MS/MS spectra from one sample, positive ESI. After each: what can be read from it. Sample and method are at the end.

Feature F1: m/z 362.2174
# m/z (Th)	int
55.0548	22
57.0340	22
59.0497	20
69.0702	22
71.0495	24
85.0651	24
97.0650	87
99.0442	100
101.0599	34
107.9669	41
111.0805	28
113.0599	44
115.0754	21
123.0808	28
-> Ion formula probably C17H32NO7+. Estimated probability 0.67. RT 4.8 min.
Assigned peaks: 55.0548 C4H7+; 57.0340 C3H5O+; 59.0497 C3H7O+; 69.0702 C5H9+; 71.0495 C4H7O+; 85.0651 C5H9O+; 97.0650 C6H9O+; 99.0442 C5H7O2+; 101.0599 C5H9O2+; 111.0805 C7H11O+; 113.0599 C6H9O2+; 115.0754 C6H11O2+

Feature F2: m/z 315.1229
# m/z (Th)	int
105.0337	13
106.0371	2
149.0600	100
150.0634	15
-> Likely Diethylene glycol dibenzoate, O=C(OCCOCCOC(=O)c1ccccc1)c1ccccc1 (C18H18O5, [M+H]+). Estimated probability 0.84. RT 5.3 min.
Assigned peaks: 105.0337 C7H5O+ benzoyl; 149.0600 C9H9O2+
Possible structures for C18H18O5 [M+H]+ (probability): Diethylene glycol dibenzoate, O=C(OCCOCCOC(=O)c1ccccc1)c1ccccc1: 84%; other: 16%

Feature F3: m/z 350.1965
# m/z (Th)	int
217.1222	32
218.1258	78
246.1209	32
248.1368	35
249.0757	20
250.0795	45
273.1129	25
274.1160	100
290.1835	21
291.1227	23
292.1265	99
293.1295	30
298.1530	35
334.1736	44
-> Ion formula probably C19H28NO5+. Some main peaks are unassigned, so the spectrum may be mixed. RT 4.7 min.

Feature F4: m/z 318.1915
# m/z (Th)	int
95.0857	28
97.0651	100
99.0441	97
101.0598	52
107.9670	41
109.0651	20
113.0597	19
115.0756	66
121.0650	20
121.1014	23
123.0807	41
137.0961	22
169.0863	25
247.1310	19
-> C15H28NO6+; most likely C15H24O6 as [M+NH4]+. No structure assigned. Estimated probability 0.86. RT 5.6 min.
Assigned peaks: 95.0857 C7H11+; 97.0651 C6H9O+; 99.0441 C5H7O2+; 101.0598 C5H9O2+; 109.0651 C7H9O+; 113.0597 C6H9O2+; 115.0756 C6H11O2+; 121.0650 C8H9O+; 121.1014 C9H13+; 137.0961 C9H13O+; 169.0863 C9H13O3+
Possible structures for C15H24O6 [M+NH4]+ (probability): CC=COC1C(C2COC(C)(C)O2)OC2OC(C)(C)OC21: 11%; other: 89%

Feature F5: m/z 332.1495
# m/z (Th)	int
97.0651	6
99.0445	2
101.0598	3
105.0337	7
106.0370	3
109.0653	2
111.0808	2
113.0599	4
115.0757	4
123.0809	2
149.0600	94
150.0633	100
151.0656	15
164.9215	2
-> Ion formula C18H22NO5+; adduct and structure open. Some main peaks are unassigned, so the spectrum may be mixed. RT 5.3 min.

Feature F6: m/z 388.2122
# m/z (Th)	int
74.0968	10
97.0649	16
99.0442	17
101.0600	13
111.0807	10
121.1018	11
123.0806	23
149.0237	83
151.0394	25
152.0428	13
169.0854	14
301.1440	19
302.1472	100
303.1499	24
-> Ion formula probably C22H30NO5+. A better scan would help confirm this. Estimated probability 0.78. RT 4.7 min.
Assigned peaks: 74.0968 C4H12N+; 97.0649 C6H9O+; 99.0442 C5H7O2+; 101.0600 C5H9O2+; 111.0807 C7H11O+; 121.1018 C9H13+; 149.0237 C8H5O3+; 151.0394 C8H7O3+; 169.0854 C9H13O3+; 301.1440 C18H21O4+ (C4H9NO lost)

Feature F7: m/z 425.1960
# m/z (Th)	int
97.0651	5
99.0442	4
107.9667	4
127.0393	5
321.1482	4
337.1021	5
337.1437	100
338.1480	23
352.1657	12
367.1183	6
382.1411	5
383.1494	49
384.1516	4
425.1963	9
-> Ion formula probably C25H29O6+. Estimated probability 0.62. RT 5.3 min.
Assigned peaks: 97.0651 C6H9O+; 127.0393 C6H7O3+; 321.1482 C21H21O3+; 337.1437 C21H21O4+ (C4H8O2 lost); 367.1183 C21H19O6+ (C4H10 lost); 383.1494 C22H23O6+ (C3H6 lost); 425.1963 C25H29O6+ precursor

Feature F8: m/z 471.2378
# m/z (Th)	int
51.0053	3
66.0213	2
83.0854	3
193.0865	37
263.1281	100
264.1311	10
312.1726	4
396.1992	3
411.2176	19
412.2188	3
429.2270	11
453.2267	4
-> Ion formula probably C27H35O7+. Estimated probability 0.54. RT 5.4 min.
Assigned peaks: 193.0865 C11H13O3+; 263.1281 C15H19O4+; 411.2176 C25H31O5+ (C2H4O2 lost); 429.2270 C25H33O6+ (C2H2O lost); 453.2267 C27H33O6+ (H2O lost)

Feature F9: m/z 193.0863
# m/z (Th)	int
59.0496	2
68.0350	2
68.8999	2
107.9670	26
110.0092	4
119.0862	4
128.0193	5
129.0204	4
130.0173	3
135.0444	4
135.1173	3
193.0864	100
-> Ion formula probably C11H13O3+. May be an in-source fragment. RT 5.3 min.

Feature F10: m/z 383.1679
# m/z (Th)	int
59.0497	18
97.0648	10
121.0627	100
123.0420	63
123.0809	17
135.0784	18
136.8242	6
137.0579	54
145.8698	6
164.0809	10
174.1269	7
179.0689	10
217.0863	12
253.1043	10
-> C17H28NaO8+; most likely C17H28O8 as [M+Na]+. No structure assigned. A better scan would help confirm this. Estimated probability 0.82. RT 5.2 min.
Assigned peaks: 59.0497 C3H7O+; 97.0648 C6H9O+; 121.0627 C6H10NaO+; 123.0420 C5H8NaO2+; 135.0784 C7H12NaO+; 137.0579 C6H10NaO2+; 179.0689 C8H12NaO3+; 253.1043 C11H18NaO5+

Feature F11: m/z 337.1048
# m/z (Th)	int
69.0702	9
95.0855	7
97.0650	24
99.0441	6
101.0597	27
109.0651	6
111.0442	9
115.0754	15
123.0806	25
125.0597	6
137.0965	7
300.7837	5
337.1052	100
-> Ion formula probably C18H18NaO5+. A better scan would help confirm this. Estimated probability 0.90. RT 5.3 min.
Assigned peaks: 69.0702 C5H9+; 95.0855 C7H11+; 97.0650 C6H9O+; 99.0441 C5H7O2+; 101.0597 C5H9O2+; 109.0651 C7H9O+; 111.0442 C6H7O2+; 115.0754 C6H11O2+; 125.0597 C7H9O2+; 137.0965 C9H13O+; 337.1052 C18H18NaO5+ precursor
Possible structures for C18H18O5 [M+Na]+ (probability): [1-(4-methoxyphenyl)-1-oxopropan-2-yl] 2-phenoxyacetate, COc1ccc(C(=O)C(C)OC(=O)COc2ccccc2)cc1: 12%; 4-[(E)-2-(3,4,5-trimethoxyphenyl)ethenyl]benzoic acid, COc1cc(C=Cc2ccc(C(=O)O)cc2)cc(OC)c1OC: 4%; O=C(O)CC1COc2cc(OCCOc3ccccc3)ccc21: 4%; other: 80%

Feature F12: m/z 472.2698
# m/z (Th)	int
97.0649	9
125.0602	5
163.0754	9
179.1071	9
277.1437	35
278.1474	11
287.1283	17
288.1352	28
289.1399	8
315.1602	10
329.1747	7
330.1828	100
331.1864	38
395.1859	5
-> Ion formula probably C27H38NO6+. Estimated probability 0.59. RT 5.6 min.
Assigned peaks: 97.0649 C6H9O+; 125.0602 C7H9O2+; 163.0754 C10H11O2+; 179.1071 C11H15O2+; 277.1437 C16H21O4+; 287.1283 C17H19O4+; 288.1352 C17H20O4+•; 315.1602 C19H23O4+; 329.1747 C20H25O4+; 330.1828 C20H26O4+•; 395.1859 C24H27O5+ (C3H11NO lost)

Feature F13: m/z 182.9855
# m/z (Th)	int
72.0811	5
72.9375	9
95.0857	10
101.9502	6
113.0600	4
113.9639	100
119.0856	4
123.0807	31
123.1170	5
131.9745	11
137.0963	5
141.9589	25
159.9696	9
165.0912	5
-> Probably not a sample metabolite as such: iron adduct ion, FeC5H7N2O2+. Estimated probability 0.75. RT 4.6 min.

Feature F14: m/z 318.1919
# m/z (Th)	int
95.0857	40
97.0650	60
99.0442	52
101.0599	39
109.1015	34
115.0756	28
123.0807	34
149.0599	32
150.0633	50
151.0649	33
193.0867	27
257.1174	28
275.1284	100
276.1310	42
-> C15H28NO6+; most likely C15H24O6 as [M+NH4]+. No structure assigned. A better scan would help confirm this. Estimated probability 0.84. RT 5.3 min.
Assigned peaks: 95.0857 C7H11+; 97.0650 C6H9O+; 99.0442 C5H7O2+; 101.0599 C5H9O2+; 109.1015 C8H13+; 115.0756 C6H11O2+; 149.0599 C9H9O2+

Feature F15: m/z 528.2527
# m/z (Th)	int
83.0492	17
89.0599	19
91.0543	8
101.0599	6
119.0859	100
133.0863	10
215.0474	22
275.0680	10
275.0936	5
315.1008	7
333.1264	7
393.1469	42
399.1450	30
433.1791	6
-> Fragments with one fitting formula: 133.0863 C6H13O3+, 119.0859 C9H11+, 101.0599 C5H9O2+, 91.0543 C7H7+, 89.0599 C4H9O2+, 83.0492 C5H7O+. Commonly read as 89.0599 (polyethylene glycol unit), though other structures fit. RT 5.7 min.

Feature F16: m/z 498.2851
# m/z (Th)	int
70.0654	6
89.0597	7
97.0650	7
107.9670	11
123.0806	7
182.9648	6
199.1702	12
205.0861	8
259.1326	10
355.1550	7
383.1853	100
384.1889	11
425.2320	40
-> Ion formula probably C29H40NO6+. Estimated probability 0.62. RT 5.5 min.
Assigned peaks: 97.0650 C6H9O+; 199.1702 C12H23O2+; 205.0861 C12H13O3+; 259.1326 C16H19O3+; 355.1550 C21H23O5+; 383.1853 C23H27O5+; 425.2320 C26H33O5+ (C3H7NO lost)

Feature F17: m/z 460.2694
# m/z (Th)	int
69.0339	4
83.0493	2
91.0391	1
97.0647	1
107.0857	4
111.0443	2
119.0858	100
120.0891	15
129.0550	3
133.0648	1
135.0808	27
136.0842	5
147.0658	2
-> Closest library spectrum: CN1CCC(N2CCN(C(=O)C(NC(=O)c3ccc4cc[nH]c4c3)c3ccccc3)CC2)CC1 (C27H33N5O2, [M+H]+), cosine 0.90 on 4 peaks; too weak to name it. Fragments with one fitting formula: 135.0808 C9H11O+, 119.0858 C9H11+. RT 5.1 min.

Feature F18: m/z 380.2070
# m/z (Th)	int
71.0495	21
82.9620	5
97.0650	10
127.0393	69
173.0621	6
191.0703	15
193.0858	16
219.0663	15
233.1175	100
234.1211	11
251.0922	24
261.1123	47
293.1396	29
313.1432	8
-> C20H30NO6+; most likely C20H26O6 as [M+NH4]+. No structure assigned. Estimated probability 0.77. RT 5.4 min.
Assigned peaks: 71.0495 C4H7O+; 97.0650 C6H9O+; 127.0393 C6H7O3+; 191.0703 C11H11O3+; 193.0858 C11H13O3+; 219.0663 C12H11O4+; 233.1175 C14H17O3+; 251.0922 C13H15O5+; 261.1123 C15H17O4+; 293.1396 C16H21O5+ (C4H9NO lost); 313.1432 C19H21O4+ (CH9NO2 lost)

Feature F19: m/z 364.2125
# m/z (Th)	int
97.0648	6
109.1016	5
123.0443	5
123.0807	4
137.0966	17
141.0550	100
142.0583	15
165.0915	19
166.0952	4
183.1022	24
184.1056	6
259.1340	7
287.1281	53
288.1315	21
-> C20H30NO5+; most likely C20H26O5 as [M+NH4]+. No structure assigned. Estimated probability 0.76. RT 4.6 min.
Assigned peaks: 97.0648 C6H9O+; 109.1016 C8H13+; 123.0443 C7H7O2+; 137.0966 C9H13O+; 141.0550 C7H9O3+; 165.0915 C10H13O2+; 183.1022 C10H15O3+; 259.1340 C16H19O3+; 287.1281 C17H19O4+ (C3H11NO lost)

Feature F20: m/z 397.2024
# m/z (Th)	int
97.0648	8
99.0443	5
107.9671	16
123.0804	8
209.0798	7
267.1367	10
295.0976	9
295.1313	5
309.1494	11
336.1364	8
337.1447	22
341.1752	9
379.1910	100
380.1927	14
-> C24H29O5+; most likely C24H28O5 as [M+H]+. No structure assigned. Estimated probability 0.74. RT 5.0 min.
Assigned peaks: 97.0648 C6H9O+; 99.0443 C5H7O2+; 295.0976 C18H15O4+; 309.1494 C20H21O3+ (C4H8O2 lost); 337.1447 C21H21O4+ (C3H8O lost); 341.1752 C21H25O4+ (C3H4O lost); 379.1910 C24H27O4+ (H2O lost)

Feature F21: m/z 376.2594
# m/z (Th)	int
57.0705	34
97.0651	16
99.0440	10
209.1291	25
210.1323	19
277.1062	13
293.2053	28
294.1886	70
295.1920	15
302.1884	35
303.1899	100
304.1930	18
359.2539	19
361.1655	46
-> Ion formula C21H34N3O3+; adduct and structure open. A better scan would help confirm this. Some main peaks are unassigned, so the spectrum may be mixed. RT 4.9 min.

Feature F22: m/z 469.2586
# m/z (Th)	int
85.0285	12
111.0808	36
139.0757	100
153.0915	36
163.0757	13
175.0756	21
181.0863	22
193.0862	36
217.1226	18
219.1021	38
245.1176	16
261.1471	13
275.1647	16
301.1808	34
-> Ion formula probably C28H37O6+. A better scan would help confirm this. Estimated probability 0.68. RT 5.7 min.
Assigned peaks: 85.0285 C4H5O2+; 111.0808 C7H11O+; 139.0757 C8H11O2+; 153.0915 C9H13O2+; 163.0757 C10H11O2+; 175.0756 C11H11O2+; 181.0863 C10H13O3+; 193.0862 C11H13O3+; 217.1226 C14H17O2+; 219.1021 C13H15O3+; 245.1176 C15H17O3+; 275.1647 C17H23O3+; 301.1808 C19H25O3+

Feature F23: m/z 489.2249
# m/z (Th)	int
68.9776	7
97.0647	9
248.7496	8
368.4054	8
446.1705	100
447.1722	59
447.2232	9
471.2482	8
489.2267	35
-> C28H34NaO6+; most likely C28H34O6 as [M+Na]+. No structure assigned. Another ion of the same compound would help confirm this. Estimated probability 0.71. RT 5.5 min.
Assigned peaks: 97.0647 C6H9O+; 446.1705 C25H27NaO6+•; 489.2267 C28H34NaO6+ precursor

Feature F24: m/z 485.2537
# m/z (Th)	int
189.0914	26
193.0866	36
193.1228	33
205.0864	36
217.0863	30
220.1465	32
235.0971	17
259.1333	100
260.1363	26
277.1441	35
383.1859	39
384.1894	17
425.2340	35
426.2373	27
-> C28H37O7+; most likely C28H36O7 as [M+H]+. No structure assigned. Estimated probability 0.89. RT 5.6 min.
Assigned peaks: 189.0914 C12H13O2+; 193.0866 C11H13O3+; 193.1228 C12H17O2+; 205.0864 C12H13O3+; 217.0863 C13H13O3+; 220.1465 C14H20O2+•; 235.0971 C13H15O4+; 259.1333 C16H19O3+; 277.1441 C16H21O4+; 383.1859 C23H27O5+; 425.2340 C26H33O5+ (C2H4O2 lost)
Possible structures for C28H36O7 [M+H]+ (probability): CCCc1c(OCCCOc2ccc(C(C)=O)c(OC)c2CCC)ccc2c1OC(C(=O)O)CC2: 39%; other: 61%

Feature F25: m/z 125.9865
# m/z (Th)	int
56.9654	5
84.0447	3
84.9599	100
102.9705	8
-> Probably not a sample metabolite as such: calcium adduct ion, CaC3H4NO2+. Estimated probability 0.65. RT 5.6 min.

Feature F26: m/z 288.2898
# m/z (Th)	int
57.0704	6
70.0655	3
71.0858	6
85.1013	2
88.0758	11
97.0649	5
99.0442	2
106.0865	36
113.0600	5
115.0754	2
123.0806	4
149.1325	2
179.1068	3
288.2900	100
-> Ion formula probably C17H38NO2+. Estimated probability 0.85. RT 4.5 min.
Assigned peaks: 57.0704 C4H9+; 70.0655 C4H8N+; 71.0858 C5H11+; 85.1013 C6H13+; 88.0758 C4H10NO+; 97.0649 C6H9O+; 106.0865 C4H12NO2+; 115.0754 C6H11O2+; 149.1325 C11H17+; 288.2900 C17H38NO2+ precursor
Possible structures for C17H34O2 [M+NH4]+ (probability): Methyl hexadecanoate, CCCCCCCCCCCCCCCC(=O)OC: 30%; FA 17:0, CCCCCCCCCCCCCCCCC(=O)O: 11%; other: 59%

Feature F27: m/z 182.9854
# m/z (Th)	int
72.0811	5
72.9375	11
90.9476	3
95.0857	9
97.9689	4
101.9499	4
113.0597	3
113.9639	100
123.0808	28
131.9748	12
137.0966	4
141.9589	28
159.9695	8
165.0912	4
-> Reads as inorganic or metal-containing ion. Estimated probability 0.80. RT 5.1 min.

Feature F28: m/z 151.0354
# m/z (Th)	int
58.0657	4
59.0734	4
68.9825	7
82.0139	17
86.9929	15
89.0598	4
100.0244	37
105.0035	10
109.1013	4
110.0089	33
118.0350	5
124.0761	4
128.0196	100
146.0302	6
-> Probably not a sample metabolite as such: magnesium adduct ion, MgC5H7N2O2+. Estimated probability 0.79. RT 4.7 min.

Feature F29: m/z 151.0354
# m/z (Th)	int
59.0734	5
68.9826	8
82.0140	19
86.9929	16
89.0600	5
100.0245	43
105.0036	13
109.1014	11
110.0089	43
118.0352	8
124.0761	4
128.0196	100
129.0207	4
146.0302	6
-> Probably not a sample metabolite as such: magnesium adduct ion, MgC5H7N2O2+. Estimated probability 0.79. RT 5.2 min.

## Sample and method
Organism: Homo sapiens
MS platform: Q Exactive
Study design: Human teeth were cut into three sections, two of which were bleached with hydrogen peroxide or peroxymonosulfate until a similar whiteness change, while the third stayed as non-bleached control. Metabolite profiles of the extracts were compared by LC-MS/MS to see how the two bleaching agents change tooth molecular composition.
Material: tooth crown (enamel and dentin)
Method: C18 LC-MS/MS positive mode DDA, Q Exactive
Treatment: peroxymonosulfate bleaching
Data set: phase 3 300 human teeth samples
Tags: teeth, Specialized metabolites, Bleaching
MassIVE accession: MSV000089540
